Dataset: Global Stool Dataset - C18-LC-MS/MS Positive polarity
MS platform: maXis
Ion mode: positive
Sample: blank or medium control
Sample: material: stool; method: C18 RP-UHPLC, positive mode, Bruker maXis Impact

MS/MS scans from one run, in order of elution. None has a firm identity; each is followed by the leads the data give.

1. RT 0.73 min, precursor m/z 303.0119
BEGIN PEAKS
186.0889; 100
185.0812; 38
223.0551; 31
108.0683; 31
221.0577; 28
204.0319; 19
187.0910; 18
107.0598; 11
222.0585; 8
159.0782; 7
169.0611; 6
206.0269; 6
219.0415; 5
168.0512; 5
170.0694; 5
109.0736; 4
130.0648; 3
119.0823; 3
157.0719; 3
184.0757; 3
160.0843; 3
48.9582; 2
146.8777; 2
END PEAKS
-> Neutral losses: SO3 to 223.0551.

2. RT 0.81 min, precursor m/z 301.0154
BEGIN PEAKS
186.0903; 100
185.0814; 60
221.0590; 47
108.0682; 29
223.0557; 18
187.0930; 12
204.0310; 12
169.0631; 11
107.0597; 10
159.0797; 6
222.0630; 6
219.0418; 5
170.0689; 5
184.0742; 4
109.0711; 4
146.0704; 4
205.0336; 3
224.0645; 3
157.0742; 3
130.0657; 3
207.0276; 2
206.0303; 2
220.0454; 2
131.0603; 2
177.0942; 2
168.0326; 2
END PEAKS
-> Neutral losses: SO3 to 221.0590. Formula candidates: C10H10ClN4O3S+, score 0.17.

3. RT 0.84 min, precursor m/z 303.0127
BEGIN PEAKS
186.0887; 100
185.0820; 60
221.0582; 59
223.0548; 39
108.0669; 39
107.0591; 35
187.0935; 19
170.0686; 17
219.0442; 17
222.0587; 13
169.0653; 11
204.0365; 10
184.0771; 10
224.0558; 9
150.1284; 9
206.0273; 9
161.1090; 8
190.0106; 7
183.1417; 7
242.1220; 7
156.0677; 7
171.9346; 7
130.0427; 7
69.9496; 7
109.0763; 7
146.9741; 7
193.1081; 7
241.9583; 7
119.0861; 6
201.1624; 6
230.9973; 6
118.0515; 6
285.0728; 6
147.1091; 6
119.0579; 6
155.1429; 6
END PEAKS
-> Neutral losses: SO3 to 223.0548. Formula candidates: C10H12ClN4OS2+, score 0.09.

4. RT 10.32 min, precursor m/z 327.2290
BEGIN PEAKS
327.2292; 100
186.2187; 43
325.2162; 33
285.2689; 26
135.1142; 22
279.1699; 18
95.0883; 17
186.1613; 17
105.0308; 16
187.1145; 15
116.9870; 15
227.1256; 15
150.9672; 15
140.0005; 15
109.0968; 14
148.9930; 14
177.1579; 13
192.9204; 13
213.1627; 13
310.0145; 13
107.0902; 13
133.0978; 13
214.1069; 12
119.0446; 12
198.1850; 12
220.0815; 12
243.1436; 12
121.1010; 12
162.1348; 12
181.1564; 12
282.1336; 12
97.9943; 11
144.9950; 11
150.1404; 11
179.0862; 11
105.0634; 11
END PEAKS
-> Tentative composition C20H32NaO2+. A better scan would help confirm this.

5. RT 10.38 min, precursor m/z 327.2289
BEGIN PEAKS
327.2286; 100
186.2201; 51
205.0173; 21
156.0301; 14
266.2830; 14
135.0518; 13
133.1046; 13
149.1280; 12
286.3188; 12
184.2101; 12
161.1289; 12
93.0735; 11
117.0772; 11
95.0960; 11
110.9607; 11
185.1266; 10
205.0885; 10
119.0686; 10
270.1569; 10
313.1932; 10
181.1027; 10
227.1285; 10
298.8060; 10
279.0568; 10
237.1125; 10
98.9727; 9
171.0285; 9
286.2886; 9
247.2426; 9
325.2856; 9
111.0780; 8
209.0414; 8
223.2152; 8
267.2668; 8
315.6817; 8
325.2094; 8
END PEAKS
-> Tentative composition C20H32NaO2+. A better scan would help confirm this.

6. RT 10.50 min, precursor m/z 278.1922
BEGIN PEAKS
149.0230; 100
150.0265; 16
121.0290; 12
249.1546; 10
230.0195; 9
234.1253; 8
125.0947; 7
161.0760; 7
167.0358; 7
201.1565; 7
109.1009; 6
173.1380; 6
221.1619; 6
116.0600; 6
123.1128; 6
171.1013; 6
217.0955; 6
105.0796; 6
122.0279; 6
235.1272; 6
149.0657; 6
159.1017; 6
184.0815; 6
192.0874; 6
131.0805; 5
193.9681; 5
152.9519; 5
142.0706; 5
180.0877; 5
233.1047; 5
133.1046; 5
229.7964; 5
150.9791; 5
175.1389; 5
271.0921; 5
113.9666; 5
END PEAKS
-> Tentative composition C20H24N+. A better scan would help confirm this. Much of the strong signal is not assigned to this ion.

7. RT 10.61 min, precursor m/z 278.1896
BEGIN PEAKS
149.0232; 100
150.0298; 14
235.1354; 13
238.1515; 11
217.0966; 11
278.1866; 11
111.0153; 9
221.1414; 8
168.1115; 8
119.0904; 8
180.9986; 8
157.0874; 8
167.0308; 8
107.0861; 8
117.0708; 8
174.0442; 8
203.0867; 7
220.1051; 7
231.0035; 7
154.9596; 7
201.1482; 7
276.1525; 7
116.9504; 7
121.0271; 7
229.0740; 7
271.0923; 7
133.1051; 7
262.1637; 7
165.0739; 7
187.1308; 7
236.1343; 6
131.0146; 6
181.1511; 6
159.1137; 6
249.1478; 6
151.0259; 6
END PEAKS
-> Unknown.

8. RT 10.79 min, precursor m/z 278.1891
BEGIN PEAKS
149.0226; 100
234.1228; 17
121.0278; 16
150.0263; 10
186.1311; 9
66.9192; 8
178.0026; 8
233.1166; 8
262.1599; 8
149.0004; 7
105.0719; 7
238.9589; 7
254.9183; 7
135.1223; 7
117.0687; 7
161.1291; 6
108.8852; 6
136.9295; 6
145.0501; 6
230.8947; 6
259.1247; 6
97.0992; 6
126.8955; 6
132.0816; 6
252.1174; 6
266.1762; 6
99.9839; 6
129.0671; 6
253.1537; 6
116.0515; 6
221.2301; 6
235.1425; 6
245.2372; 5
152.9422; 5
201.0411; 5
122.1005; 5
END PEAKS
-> Tentative composition C20H24N+. A better scan would help confirm this. Much of the strong signal is not assigned to this ion.

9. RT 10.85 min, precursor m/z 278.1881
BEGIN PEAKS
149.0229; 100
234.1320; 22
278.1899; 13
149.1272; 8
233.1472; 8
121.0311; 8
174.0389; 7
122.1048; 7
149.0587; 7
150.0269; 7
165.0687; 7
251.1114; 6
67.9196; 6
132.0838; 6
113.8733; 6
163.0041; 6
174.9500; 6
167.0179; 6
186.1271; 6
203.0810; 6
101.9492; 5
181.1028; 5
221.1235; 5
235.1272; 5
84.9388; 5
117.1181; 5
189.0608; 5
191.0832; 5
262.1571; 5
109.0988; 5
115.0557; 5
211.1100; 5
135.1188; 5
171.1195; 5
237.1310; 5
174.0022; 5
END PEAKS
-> Tentative composition C20H24N+. A better scan would help confirm this. Much of the strong signal is not assigned to this ion.

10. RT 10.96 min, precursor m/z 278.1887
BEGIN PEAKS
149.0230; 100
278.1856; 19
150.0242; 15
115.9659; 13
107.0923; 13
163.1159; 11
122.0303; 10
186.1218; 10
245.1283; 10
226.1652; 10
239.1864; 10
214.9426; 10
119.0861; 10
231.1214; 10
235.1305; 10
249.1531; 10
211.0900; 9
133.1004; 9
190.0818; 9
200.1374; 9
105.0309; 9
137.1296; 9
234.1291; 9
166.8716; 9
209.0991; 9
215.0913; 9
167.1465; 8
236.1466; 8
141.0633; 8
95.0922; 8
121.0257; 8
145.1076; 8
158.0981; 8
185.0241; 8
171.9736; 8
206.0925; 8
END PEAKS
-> Tentative composition C20H24N+. A better scan would help confirm this. Much of the strong signal is not assigned to this ion.

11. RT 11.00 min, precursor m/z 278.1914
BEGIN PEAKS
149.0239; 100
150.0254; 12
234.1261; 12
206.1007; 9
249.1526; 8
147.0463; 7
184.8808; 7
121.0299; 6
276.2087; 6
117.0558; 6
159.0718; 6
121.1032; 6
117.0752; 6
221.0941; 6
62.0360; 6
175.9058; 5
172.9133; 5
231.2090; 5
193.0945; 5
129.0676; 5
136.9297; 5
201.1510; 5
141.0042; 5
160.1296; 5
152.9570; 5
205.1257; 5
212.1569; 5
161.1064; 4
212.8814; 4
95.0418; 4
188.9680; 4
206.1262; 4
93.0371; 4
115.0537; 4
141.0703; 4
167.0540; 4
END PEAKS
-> Tentative composition C20H24N+. A better scan would help confirm this. Much of the strong signal is not assigned to this ion.

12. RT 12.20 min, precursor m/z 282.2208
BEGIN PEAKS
134.0957; 100 "C9H12N+"
282.2198; 57 "precursor"
211.1349; 19
170.0922; 17
106.0642; 15 "C7H8N+"
135.0992; 9
184.8904; 9
181.1563; 6
210.1264; 6 "C15H16N+"
229.1942; 6 "C17H25+"
203.8708; 6
195.1132; 6
193.0860; 5
97.0325; 5
199.8702; 5
243.0692; 5
118.0838; 5
150.0258; 5
234.1317; 5
109.1051; 5
145.1003; 5 "C11H13+"
175.8978; 5
217.1586; 5
225.0513; 5
154.0898; 5
161.1340; 5
210.8790; 5
48.9318; 5
122.0323; 5
151.0283; 5
113.9263; 5
131.9856; 5
192.8762; 5
241.1608; 5
215.8818; 4
99.9938; 4
END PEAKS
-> [M+H]+ of C20H27N; a weak lead is DBDPA, CC(C)(C)c1ccc(Nc2ccc(C(C)(C)C)cc2)cc1 or something close to it. Class: Benzene and substituted derivatives. (p = 0.58).
Candidates for C20H27N [M+H]+, with the chance of each: 0.43 DBDPA, CC(C)(C)c1ccc(Nc2ccc(C(C)(C)C)cc2)cc1; 0.11 N-phenyl-4-(2,4,4-trimethylpentan-2-yl)aniline, CC(C)(C)CC(C)(C)c1ccc(Nc2ccccc2)cc1; 0.03 4-butyl-N-(4-tert-butylphenyl)aniline, CCCCc1ccc(Nc2ccc(C(C)(C)C)cc2)cc1; 0.43 something else

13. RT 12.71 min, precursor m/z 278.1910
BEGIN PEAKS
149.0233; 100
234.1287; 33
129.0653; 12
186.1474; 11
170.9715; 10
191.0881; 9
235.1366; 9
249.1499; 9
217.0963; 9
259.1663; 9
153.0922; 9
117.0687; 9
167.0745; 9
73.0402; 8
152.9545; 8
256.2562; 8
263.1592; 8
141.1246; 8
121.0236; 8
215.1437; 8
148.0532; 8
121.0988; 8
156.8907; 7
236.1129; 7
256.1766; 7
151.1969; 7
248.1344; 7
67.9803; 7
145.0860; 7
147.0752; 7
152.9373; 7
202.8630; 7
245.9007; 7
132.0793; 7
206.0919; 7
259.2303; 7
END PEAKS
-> Tentative composition C20H24N+. A better scan would help confirm this. Much of the strong signal is not assigned to this ion.

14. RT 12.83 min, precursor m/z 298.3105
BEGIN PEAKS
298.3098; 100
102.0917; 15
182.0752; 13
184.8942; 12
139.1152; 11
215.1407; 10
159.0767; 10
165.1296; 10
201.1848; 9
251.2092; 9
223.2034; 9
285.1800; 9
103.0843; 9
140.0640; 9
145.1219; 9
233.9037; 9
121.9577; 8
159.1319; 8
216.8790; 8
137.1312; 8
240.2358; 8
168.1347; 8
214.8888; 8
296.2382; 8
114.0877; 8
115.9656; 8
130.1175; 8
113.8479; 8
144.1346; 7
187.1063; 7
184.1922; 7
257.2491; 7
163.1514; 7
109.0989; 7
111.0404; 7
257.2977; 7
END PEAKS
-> Tentative composition C19H40NO+.

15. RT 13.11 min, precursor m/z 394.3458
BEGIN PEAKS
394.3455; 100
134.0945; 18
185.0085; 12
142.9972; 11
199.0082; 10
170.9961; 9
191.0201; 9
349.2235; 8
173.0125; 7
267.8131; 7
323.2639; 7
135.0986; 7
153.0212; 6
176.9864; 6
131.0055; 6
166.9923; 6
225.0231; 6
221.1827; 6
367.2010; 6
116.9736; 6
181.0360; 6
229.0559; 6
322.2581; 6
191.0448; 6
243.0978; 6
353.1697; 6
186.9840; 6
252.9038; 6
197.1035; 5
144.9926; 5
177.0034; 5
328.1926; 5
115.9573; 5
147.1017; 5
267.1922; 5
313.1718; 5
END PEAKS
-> Tentative composition C28H44N+. This spectrum alone may not be enough to confirm it.
